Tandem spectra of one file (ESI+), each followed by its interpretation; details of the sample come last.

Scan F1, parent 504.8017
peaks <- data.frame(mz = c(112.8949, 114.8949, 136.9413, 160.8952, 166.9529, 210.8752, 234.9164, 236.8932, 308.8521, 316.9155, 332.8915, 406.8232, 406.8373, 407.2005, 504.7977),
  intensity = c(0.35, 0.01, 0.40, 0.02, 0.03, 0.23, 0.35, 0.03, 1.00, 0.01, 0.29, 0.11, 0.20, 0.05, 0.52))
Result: Reads as inorganic or metal-containing ion. It comes off at 29 s.

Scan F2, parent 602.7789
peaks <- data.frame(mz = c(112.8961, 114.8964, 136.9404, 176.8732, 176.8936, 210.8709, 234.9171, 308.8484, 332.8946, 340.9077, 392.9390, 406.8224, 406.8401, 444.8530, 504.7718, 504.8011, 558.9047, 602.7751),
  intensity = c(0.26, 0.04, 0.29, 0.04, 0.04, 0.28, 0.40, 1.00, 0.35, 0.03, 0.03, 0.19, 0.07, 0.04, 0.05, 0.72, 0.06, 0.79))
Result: Reads as inorganic or metal-containing ion. It comes off at 29 s.

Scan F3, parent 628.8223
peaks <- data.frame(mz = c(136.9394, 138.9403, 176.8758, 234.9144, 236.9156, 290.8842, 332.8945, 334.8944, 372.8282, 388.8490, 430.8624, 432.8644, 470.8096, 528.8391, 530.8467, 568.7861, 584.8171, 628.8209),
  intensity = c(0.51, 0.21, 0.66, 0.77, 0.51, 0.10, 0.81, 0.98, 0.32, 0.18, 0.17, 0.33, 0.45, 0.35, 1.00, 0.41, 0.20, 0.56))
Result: Reads as inorganic or metal-containing ion. It comes off at 30 s.

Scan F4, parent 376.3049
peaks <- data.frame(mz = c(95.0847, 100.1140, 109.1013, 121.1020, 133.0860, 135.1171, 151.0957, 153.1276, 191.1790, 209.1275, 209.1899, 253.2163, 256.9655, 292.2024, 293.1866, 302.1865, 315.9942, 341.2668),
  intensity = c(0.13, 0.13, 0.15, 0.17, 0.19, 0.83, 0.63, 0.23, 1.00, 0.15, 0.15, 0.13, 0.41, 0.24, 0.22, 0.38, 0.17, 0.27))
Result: Ion formula probably C20H42NO5+. It comes off at 54 s.

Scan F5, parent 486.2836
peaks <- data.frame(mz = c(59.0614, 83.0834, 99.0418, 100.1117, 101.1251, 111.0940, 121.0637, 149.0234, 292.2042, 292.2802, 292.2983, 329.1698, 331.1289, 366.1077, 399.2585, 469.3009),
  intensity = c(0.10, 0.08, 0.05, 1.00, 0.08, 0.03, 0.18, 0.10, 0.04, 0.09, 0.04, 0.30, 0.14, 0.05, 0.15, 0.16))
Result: By mass alone: 100.1117 C6H14N+, 59.0614 C2H7N2+. It comes off at 54 s.

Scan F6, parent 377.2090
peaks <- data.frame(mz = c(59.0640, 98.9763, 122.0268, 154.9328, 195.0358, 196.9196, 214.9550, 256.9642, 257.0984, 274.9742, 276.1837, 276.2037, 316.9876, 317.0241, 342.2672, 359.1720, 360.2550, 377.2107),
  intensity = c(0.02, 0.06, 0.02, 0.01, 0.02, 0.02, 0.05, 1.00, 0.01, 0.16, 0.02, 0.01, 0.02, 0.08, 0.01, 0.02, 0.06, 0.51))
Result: Ion formula C20H34KO4+; adduct and structure open. This ion alone may not settle the call. Much of the strong signal is not assigned to this ion. It comes off at 79 s.

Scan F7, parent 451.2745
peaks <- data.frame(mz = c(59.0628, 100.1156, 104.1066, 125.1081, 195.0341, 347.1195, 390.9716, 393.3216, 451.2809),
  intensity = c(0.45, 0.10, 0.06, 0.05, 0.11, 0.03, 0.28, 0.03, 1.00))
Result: By mass alone: 125.1081 C7H13N2+, 104.1066 C5H14NO+. It comes off at 82 s.

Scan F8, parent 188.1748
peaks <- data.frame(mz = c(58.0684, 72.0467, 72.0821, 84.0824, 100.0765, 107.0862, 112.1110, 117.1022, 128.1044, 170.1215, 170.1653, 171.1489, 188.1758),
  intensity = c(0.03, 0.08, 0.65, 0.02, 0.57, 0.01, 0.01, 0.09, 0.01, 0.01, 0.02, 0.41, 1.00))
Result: Precursor loses NH3 to 171.1489. Fragments: 171.1489 C9H19N2O+, 100.0765 C5H10NO+. Ion formula C9H22N3O+; adduct and structure open. Likely class: Carboximidic acids and derivatives. It comes off at 89 s.

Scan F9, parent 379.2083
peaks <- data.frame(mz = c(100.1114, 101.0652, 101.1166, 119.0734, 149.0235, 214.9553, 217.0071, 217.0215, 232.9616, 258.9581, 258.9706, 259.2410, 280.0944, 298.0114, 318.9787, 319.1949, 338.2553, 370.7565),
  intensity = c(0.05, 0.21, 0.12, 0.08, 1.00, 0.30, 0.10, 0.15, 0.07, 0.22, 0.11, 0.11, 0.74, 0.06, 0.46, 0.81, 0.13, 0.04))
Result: Ion formula probably C21H31O6+. This ion alone may not settle the call. It comes off at 92 s.

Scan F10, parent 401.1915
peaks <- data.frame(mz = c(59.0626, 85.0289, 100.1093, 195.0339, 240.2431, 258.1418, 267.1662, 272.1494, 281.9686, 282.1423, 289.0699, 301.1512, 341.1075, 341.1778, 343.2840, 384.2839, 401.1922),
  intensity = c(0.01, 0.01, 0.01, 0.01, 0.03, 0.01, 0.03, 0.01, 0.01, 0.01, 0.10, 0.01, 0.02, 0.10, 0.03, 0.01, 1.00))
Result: Fragment formulas: 289.0699 C13H14NaO6+, 85.0289 C4H5O2+. Ion formula probably C21H30NaO6+. It comes off at 93 s.

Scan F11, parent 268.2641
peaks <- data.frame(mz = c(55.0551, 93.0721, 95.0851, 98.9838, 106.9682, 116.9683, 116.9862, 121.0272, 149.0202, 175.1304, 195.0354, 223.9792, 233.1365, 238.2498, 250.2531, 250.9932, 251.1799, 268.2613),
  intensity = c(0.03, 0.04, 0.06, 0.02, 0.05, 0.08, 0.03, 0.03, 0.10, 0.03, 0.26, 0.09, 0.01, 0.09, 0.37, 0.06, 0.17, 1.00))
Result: Precursor loses H2O to 250.2531. By mass alone: 95.0851 C7H11+, 55.0551 C4H7+. It comes off at 97 s.

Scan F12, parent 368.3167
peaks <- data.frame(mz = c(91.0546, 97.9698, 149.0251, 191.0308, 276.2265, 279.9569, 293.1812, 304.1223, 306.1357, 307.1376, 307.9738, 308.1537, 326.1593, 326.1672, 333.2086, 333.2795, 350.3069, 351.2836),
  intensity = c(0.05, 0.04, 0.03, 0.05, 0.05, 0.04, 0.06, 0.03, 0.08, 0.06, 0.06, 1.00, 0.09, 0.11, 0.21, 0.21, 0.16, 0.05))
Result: Precursor loses H2O to 350.3069, H2O + NH3 to 333.2795. By mass alone: 91.0546 C7H7+. It comes off at 98 s.

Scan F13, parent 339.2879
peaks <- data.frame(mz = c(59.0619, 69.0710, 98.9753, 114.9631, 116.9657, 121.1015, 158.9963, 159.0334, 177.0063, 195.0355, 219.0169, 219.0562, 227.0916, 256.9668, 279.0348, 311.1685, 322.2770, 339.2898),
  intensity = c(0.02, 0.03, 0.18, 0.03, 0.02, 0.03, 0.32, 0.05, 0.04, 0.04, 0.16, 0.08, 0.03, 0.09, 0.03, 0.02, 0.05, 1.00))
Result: By mass alone: 121.1015 C9H13+, 69.0710 C5H9+. It comes off at 111 s.

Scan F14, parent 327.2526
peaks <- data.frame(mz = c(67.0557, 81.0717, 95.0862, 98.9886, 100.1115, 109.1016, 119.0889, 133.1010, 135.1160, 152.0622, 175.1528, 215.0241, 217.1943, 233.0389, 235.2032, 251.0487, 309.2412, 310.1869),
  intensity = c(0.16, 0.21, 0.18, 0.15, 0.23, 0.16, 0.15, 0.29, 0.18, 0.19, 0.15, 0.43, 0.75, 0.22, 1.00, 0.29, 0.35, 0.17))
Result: Ion formula C19H35O4+; adduct and structure open. This scan alone may not settle the call. It comes off at 112 s.

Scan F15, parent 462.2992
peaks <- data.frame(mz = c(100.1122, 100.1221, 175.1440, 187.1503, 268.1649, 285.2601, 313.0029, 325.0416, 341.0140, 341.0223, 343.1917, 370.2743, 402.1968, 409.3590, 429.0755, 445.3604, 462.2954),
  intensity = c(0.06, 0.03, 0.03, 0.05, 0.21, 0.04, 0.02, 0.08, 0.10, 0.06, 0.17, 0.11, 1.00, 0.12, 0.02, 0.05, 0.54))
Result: Ion formula probably C23H45NO6P+. This ion alone may not settle the call. It comes off at 117 s.

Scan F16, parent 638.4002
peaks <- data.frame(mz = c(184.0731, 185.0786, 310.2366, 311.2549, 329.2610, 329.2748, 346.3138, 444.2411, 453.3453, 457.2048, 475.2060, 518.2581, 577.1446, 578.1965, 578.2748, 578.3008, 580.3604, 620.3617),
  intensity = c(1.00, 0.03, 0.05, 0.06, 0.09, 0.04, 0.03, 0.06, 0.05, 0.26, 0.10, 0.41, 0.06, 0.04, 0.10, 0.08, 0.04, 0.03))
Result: Ion formula probably C31H61NO10P+. It comes off at 119 s.

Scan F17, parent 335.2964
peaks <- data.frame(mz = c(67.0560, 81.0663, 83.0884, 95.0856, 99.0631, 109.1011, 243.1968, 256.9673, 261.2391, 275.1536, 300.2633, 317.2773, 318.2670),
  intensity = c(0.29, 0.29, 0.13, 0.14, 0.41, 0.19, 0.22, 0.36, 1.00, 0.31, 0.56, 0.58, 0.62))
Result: By mass alone: 109.1011 C8H13+, 95.0856 C7H11+. It comes off at 127 s.

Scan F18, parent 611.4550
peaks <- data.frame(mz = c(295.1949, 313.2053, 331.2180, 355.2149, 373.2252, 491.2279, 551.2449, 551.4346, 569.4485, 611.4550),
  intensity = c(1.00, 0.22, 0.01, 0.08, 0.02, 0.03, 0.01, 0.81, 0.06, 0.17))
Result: Precursor loses C2H4O2 to 551.4346. Candidate ion formulas, none certain: C32H69O6P2+ (91% of fragment height). It comes off at 137 s.

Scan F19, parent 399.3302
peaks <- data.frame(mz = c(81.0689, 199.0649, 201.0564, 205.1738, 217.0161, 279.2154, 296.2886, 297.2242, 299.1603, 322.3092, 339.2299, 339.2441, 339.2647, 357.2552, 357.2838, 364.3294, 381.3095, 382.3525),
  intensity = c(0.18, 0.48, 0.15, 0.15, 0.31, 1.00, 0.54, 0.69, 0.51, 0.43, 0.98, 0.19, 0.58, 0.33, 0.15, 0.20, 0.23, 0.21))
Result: Precursor loses C3H6 to 357.2838. It comes off at 141 s.

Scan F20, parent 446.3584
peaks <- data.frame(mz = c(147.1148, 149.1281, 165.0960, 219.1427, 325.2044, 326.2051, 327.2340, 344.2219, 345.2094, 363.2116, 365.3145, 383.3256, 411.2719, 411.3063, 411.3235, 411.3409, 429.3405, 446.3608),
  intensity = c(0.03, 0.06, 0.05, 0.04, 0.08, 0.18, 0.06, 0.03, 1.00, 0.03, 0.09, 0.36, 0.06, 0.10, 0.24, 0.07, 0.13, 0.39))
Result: Precursor loses H2O + NH3 to 411.3235. By mass alone: 149.1281 C6H17N2O2+. It comes off at 144 s.

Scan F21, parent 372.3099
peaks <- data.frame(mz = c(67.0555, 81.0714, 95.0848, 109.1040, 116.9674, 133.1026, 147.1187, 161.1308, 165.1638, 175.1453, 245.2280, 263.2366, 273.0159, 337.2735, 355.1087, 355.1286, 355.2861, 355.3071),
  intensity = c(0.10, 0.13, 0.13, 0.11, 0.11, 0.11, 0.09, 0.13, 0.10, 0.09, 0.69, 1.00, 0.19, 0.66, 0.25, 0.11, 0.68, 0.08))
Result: Precursor loses NH3 to 355.2861, H2O + NH3 to 337.2735. Ion formula probably C21H42NO4+. This ion alone may not settle the call. It comes off at 148 s.

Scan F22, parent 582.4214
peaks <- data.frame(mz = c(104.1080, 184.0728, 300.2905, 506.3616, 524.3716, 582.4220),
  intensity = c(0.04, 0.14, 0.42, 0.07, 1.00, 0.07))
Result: Unassigned. It comes off at 149 s.

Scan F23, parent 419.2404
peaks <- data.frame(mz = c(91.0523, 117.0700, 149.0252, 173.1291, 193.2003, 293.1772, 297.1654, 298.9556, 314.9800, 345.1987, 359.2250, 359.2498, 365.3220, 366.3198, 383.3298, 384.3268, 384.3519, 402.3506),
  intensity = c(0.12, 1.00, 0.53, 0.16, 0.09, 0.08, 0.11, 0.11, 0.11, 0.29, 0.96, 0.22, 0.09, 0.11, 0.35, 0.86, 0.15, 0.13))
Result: By mass alone: 117.0700 C9H9+. It comes off at 163 s.

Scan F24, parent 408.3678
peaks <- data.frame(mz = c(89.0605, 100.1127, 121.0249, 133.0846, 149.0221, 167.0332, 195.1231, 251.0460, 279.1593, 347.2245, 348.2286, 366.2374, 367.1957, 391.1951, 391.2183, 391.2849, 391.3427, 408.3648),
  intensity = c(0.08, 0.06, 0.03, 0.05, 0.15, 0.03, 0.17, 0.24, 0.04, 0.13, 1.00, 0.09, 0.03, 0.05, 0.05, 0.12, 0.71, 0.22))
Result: Precursor loses NH3 to 391.3427. By mass alone: 100.1127 C6H14N+, 89.0605 C4H9O2+. It comes off at 169 s.

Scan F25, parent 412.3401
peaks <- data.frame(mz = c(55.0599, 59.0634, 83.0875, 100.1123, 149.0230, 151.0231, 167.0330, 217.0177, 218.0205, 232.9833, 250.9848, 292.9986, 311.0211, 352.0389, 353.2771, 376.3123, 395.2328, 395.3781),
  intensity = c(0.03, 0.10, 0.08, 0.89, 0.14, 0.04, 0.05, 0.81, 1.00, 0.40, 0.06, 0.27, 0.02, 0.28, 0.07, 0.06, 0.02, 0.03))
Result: Ion formula probably C24H46NO4+. This scan alone may not settle the call. It comes off at 174 s.

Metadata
Species: Homo sapiens
Sample: material: cultured liver cells; method: positive mode QTOF; strain: HepG2
Study: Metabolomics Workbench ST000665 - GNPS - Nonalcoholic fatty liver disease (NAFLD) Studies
